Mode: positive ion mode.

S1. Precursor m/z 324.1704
Large: 324.1702 [C19H22N3O2+ (precursor)]. Medium: 251.1177 [C16H15N2O+ (C3H7NO lost)]. Small: 55.0546 [C4H7+],70.0653 [C4H8N+],72.0809 [C4H10N+],83.0855 [C6H11+],84.0809 [C5H10N+],86.0965 [C5H12N+],116.0705 [C5H10NO2+],120.0804 [C8H10N+],126.0914 [C7H12NO+ (C12H10N2O lost)],130.0861,136.0755,164.0708 [C9H10NO2+ (C10H12N2 lost)],168.1017 [C9H14NO2+ (C10H8N2 lost)],180.1019,182.0807,252.1250 [C16H16N2O+•],279.0766,279.1122 [C17H15N2O2+ (C2H7N lost)],297.0864.
ID: Ion C19H22N3O2+, likely [M+H]+ of C19H21N3O2; structure open. RT 185 s.

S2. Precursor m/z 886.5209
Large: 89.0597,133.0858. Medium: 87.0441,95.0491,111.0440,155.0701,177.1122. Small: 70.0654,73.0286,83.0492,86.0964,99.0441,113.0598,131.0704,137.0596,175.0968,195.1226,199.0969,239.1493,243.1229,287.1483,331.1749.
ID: Fragments with one fitting formula: 133.0858 C6H13O3+, 111.0440 C6H7O2+, 99.0441 C5H7O2+, 95.0491 C6H7O+, 89.0597 C4H9O2+, 87.0441 C4H7O2+, 73.0286 C3H5O2+. RT 191 s.

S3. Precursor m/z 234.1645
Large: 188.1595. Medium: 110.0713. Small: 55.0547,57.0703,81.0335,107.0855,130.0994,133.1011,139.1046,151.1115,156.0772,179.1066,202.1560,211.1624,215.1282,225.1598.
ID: Mass differences fit CH2O2 to 188.1595. Fragments with one fitting formula: 57.0703 C4H9+, 55.0547 C4H7+. RT 192 s.

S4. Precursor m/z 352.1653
Large: 89.0597,159.0917 [C10H11N2+ (C10H11NO3 lost)]. Medium: 70.0653 [C4H8N+],84.0809 [C5H10N+],86.0964 [C5H12N+],120.0807 [C8H10N+],130.0651 [C9H8N+],133.0858,144.0809 [C10H10N+],335.1382 [C20H19N2O3+ (NH3 lost)]. Small: 67.0157,72.0810 [C4H10N+],83.0856 [C6H11+],90.0631,116.0706 [C5H10NO2+],126.0916 [C7H12NO+],132.0806 [C9H10N+],146.0597 [C9H8NO+],166.0872,170.0600 [C11H8NO+ (C9H14N2O2 lost)],177.1125,180.1016 [C10H14NO2+ (C10H8N2O lost)].
ID: [M+H]+ of C20H21N3O3; a weak lead is Trp-Phe, NC(Cc1c[nH]c2ccccc12)C(=O)NC(Cc1ccccc1)C(=O)O or something close to it. Likely class: Carboxylic acids and derivatives. RT 192 s.
Structure candidates for C20H21N3O3 [M+H]+, most likely first: Trp-Phe, NC(Cc1c[nH]c2ccccc12)C(=O)NC(Cc1ccccc1)C(=O)O (0.68); H-phe-trp-oh, NC(Cc1ccccc1)C(=O)NC(Cc1c[nH]c2ccccc12)C(=O)O (0.05); none of these (0.27)

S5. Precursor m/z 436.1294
Large: 388.1632 [C21H23N3NaO3+ (OS lost)],436.1301 [C21H23N3NaO4S+ (precursor)]. Medium: 247.1228. Small: 70.0653,86.0965 [C5H12N+],89.0597,120.0807,166.0862,168.0630 [C6H11NNaO3+],221.1074,290.1645 [C19H20N3+ (C2H3NaO4S lost)],389.1664.
ID: Ion C21H23N3NaO4S+, likely [M+Na]+ of C21H23N3O4S; structure open. Likely class: Benzothiazepines. This ion alone may not settle the call. RT 194 s.

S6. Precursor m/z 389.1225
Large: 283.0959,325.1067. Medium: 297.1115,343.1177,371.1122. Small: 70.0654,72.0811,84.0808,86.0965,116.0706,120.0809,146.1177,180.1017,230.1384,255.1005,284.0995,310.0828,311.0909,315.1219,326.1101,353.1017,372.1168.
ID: Mass differences fit H2O to 371.1122, 2 H2O to 353.1017, CH2O2 to 343.1177, CH2O2 + H2O to 325.1067. Fragments with one fitting formula: 86.0965 C5H12N+, 70.0654 C4H8N+. RT 199 s.

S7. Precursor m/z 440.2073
Large: 195.0916 [C13H11N2+],243.0999 [C13H13N3O2+•],440.2080 [C26H26N5O2+ (precursor)]. Medium: 284.1387 [C16H18N3O2+ (C10H8N2 lost)]. Small: 70.0654 [C4H8N+],86.0963 [C5H12N+],96.0806,120.0806,155.0605 [C10H7N2+],168.0807 [C12H10N+],180.0679,180.1015 [C10H14NO2+],187.0504,193.0755,196.0950,197.1072 [C13H13N2+],209.1067,215.0816 [C12H11N2O2+],242.0923 [C13H12N3O2+ (C13H14N2 lost)],244.1054,246.1236 [C13H16N3O2+ (C13H10N2 lost)],258.1233 [C14H16N3O2+ (C12H10N2 lost)].
ID: [M+H]+ of C26H25N5O2; best candidate, uncertain: N#Cc1ccc2[nH]cc(C=CCCN3CCN(c4ccc5oc(C(N)=O)cc5c4)CC3)c2c1. Likely class: Diazinanes. RT 203 s.
Structure candidates, most likely first: N#Cc1ccc2[nH]cc(C=CCCN3CCN(c4ccc5oc(C(N)=O)cc5c4)CC3)c2c1 as [M+H]+ (0.67); N#Cc1ccc2[nH]cc(C(O)CCCN3CCN(c4ccc5oc(C(N)=O)cc5c4)CC3)c2c1 as [M+H-H2O]+ (0.06); none of these (0.27)

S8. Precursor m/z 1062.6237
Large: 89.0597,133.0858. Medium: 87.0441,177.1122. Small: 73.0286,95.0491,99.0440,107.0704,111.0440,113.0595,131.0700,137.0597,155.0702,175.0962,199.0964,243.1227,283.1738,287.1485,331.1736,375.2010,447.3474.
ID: Fragments with one fitting formula: 155.0702 C8H11O3+, 133.0858 C6H13O3+, 111.0440 C6H7O2+, 95.0491 C6H7O+, 89.0597 C4H9O2+, 87.0441 C4H7O2+, 73.0286 C3H5O2+. RT 204 s.

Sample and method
Source: Homo sapiens
Instrument: Q Exactive
This injection: method: C18 RP UHPLC positive, Q Exactive; material: stool; treatment: stored in buffer
Project: Neurogerm Core buffer-stored samples.
Keywords: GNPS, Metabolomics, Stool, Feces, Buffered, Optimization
